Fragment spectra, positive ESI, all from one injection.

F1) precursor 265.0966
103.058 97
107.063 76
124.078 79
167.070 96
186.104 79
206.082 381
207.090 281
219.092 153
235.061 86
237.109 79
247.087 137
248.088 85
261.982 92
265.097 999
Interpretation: Losses from the precursor: CH2O2 to 219.092. Fragments: 247.087 C16H11N2O+, 219.092 C15H11N2+. Best ion formula, uncertain: C16H13N2O2+. Observed at 2.7 min.

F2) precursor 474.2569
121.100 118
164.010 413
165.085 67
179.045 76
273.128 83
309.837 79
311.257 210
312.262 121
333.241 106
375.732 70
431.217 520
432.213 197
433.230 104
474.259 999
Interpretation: Fragments: 432.213 C18H36NNaO7P+, 431.217 C19H37NaO7P+, 333.241 C19H34NaO3+, 179.045 C4H13NaO4P+. Tentatively the lipid LPE 16:1 (C21H42NO7P, [M+Na]+). Observed at 3.8 min.

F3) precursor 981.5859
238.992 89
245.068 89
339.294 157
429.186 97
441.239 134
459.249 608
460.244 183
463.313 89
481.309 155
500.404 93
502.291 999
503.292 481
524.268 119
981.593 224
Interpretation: Best ion formula, uncertain: C46H92N2NaO14P2+. Another ion of the same compound would help confirm this. Observed at 5.4 min.

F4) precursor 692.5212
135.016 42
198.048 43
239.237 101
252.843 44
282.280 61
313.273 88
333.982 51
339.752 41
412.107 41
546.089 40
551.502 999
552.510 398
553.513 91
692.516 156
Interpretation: Losses from the precursor: C2H8NO4P to 551.502. Best ion formula, uncertain: C37H75NO8P+. A better scan would help confirm this. Observed at 7.6 min.

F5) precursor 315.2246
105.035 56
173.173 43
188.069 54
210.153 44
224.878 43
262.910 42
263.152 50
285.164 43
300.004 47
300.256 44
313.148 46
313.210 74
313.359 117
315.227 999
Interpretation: Best ion formula, uncertain: C14H32N2NaO4+. Another ion of the same compound would help confirm this. Observed at 7.7 min.

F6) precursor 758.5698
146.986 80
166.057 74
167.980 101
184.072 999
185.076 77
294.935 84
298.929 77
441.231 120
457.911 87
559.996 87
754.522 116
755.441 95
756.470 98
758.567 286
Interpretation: Best ion formula, uncertain: C42H81NO8P+. Observed at 8.0 min.

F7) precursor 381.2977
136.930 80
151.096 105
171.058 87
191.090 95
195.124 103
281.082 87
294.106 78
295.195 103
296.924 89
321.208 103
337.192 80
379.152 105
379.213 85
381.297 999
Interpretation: The ion is C21H42NaO4+. Another ion of the same compound would help confirm this. Observed at 9.1 min.

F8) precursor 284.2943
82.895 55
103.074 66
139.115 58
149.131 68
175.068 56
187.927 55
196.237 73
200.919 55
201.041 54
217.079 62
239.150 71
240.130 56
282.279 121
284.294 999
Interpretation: Best ion formula, uncertain: C18H38NO+. Observed at 9.4 min.

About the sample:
Source: Pseudomonas
MS platform: maXis
Preparation in this study: Bacterial cultures extracted with ethyl acetate or methanol; LC-MS on a maXis qTOF.
Extract: methanol
Dataset: Pseudomonas Isolates HumanLung CF
